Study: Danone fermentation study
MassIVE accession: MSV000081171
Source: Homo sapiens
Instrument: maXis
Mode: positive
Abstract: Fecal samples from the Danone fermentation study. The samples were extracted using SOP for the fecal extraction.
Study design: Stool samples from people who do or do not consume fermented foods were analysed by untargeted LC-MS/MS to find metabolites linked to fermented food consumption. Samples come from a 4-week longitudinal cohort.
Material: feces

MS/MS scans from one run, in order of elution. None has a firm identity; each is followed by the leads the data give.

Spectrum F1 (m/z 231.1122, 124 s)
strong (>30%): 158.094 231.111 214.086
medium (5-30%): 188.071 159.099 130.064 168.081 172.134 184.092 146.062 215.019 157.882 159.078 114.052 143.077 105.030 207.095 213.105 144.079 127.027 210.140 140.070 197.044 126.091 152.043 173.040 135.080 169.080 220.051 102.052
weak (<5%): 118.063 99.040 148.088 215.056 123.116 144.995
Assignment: Composition C13H15N2O2+; not identified further.

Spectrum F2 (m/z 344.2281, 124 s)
strong (>30%): 163.076 [C10H11O2+ loss of C4H23NO6] 327.201 [C14H31O8+ loss of NH3]
medium (5-30%): 105.031 133.082 153.057 185.080 [C9H13O4+ loss of C5H21NO4] 89.058 125.057 177.110
weak (<5%): 164.074 163.044 90.063 139.040
Assignment: [M+NH4]+ of C14H30O8; best candidate, uncertain: heptaethylene glycol, OCCOCCOCCOCCOCCOCCOCCO. This scan alone may not settle the call. (p = 0.52).
Candidates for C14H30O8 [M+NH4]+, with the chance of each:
heptaethylene glycol, OCCOCCOCCOCCOCCOCCOCCO 0.52
not listed 0.48

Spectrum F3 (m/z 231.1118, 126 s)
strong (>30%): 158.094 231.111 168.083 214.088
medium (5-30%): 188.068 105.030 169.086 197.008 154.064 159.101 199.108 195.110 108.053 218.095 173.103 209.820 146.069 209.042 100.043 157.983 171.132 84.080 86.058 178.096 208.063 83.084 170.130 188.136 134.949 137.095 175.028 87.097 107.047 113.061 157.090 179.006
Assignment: Composition C13H15N2O2+; not identified further. This scan alone may not settle the call. Some main peaks are unassigned, so the spectrum may be mixed.

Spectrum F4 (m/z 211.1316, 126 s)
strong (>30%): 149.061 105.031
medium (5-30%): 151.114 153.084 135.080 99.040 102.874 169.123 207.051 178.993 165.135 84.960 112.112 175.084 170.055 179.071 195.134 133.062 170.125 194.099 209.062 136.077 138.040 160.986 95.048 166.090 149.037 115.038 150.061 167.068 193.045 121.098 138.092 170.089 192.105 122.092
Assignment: Composition C12H19O3+; not identified further. This scan alone may not settle the call. Some main peaks are unassigned, so the spectrum may be mixed.

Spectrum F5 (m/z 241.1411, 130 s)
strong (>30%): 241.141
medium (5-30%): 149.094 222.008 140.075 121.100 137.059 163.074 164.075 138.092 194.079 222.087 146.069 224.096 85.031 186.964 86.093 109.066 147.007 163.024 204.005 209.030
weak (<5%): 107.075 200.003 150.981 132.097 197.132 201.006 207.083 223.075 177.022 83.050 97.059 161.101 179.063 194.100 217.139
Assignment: Best ion formula, uncertain: C11H22NaO4+. This scan alone may not settle the call.

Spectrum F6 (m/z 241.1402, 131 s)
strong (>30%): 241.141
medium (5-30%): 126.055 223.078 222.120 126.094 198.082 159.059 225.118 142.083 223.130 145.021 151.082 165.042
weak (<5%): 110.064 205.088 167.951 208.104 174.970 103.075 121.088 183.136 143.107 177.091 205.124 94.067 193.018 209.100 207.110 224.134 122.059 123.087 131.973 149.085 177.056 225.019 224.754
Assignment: Best ion formula, uncertain: C11H22NaO4+. This scan alone may not settle the call.

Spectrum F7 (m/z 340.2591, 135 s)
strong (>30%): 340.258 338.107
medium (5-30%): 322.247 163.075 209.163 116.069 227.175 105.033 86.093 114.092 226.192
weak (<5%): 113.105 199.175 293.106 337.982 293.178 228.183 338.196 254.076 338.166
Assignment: Best ion formula, uncertain: C18H34N3O3+. This scan alone may not settle the call.

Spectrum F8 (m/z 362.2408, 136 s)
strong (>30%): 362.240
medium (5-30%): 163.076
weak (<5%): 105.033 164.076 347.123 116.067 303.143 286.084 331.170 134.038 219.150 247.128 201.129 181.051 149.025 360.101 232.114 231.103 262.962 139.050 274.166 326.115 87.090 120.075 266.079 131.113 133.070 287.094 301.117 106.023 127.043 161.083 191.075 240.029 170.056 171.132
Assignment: Best ion formula, uncertain: C18H33N3NaO3+. Another ion of the same compound would help confirm this.

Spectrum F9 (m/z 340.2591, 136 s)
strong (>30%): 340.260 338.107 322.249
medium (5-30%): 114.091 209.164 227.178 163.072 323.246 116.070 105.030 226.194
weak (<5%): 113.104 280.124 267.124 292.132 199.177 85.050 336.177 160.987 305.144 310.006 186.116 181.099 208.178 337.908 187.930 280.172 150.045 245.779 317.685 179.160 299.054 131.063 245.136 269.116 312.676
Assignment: Fragments with one fitting formula: 116.070 C5H10NO2+, 114.091 C6H12NO+.

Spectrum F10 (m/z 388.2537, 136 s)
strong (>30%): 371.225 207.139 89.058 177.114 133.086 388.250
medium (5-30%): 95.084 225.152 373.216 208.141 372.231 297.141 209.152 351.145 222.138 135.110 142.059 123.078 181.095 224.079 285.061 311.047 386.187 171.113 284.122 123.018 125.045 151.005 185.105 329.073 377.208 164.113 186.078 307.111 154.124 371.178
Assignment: Best ion formula, uncertain: C16H38NO9+. This scan alone may not settle the call.

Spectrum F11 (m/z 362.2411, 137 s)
strong (>30%): 362.240 [precursor]
medium (5-30%): 163.075 [C10H11O2+ loss of C8H22N3NaO] 164.078
weak (<5%): 105.032 [C7H5O+] 223.064 120.083 360.192 167.033 146.118 [C7H16NO2+] 208.060 358.026 268.925 360.240 77.038 [C6H5+] 105.070 [C8H9+] 172.104 171.120 347.126 344.191 260.127 287.107 344.104 177.052 [C8H10NaO3+ loss of C10H23N3] 259.118 349.077 360.680 303.094 102.092 352.715 115.046 220.130 [C11H19NNaO2+ loss of C7H14N2O] 234.149 302.093 360.155 126.088 [C5H13NNaO+] 261.123
Assignment: Best ion formula, uncertain: C18H33N3NaO3+. Another ion of the same compound would help confirm this. (p = 0.73)

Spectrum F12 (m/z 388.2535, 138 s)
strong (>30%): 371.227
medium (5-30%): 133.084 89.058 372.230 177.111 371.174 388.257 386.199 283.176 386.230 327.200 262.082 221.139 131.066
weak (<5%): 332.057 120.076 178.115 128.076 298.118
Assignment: Best ion formula, uncertain: C16H38NO9+. This scan alone may not settle the call.

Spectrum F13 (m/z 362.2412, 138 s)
strong (>30%): 362.240 [precursor] 163.074 [C10H11O2+ loss of C8H22N3NaO]
medium (5-30%): 105.032
weak (<5%): 123.117 [C9H15+] 120.081 [C8H10N+] 189.081 136.035 247.146 229.045 164.080 205.085 209.153 [C13H21O2+ loss of C5H12N3NaO] 314.747 326.212 290.104 246.108 [C12H17NNaO3+ loss of C6H16N2] 255.935 316.111 354.176 81.034 324.226 [C17H30N3O3+ loss of CH3Na] 76.969 146.067 308.185 347.135 212.106 215.121 243.100 317.110 329.115 351.041 251.978 265.174 285.099 310.962 328.176
Assignment: Best ion formula, uncertain: C18H33N3NaO3+. Another ion of the same compound would help confirm this. (p = 0.73)

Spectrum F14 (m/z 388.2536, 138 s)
strong (>30%): 371.226 [C16H35O9+ loss of NH3]
medium (5-30%): 89.058 [C4H9O2+ (*CCOCCO)] 133.085 [C6H13O3+ (*CCOCCOCCO)] 388.255 [precursor] 372.231 177.112 [C8H17O4+ (*CCOCCOCCOCCO)] 207.137 [C13H19O2+ loss of C3H19NO7]
Assignment: Likely Octaethylene glycol, OCCOCCOCCOCCOCCOCCOCCOCCO (C16H34O9, [M+NH4]+). This scan alone may not settle the call. (p = 0.79).
Candidates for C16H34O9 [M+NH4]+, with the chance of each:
Octaethylene glycol, OCCOCCOCCOCCOCCOCCOCCOCCO 0.79
not listed 0.21

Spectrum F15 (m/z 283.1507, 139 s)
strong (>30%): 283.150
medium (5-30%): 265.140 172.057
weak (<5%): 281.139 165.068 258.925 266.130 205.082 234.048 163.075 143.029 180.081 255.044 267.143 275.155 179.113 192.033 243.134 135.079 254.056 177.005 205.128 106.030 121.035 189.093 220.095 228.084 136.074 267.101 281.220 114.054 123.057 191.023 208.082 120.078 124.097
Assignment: Losses from the precursor: H2O to 265.140.

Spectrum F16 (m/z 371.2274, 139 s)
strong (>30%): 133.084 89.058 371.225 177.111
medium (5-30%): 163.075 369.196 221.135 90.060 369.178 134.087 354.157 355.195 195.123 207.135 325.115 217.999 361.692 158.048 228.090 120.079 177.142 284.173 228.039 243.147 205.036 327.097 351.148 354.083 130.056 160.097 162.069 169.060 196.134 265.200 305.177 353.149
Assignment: Composition C16H35O9+; not identified further. This scan alone may not settle the call. Some main peaks are unassigned, so the spectrum may be mixed.
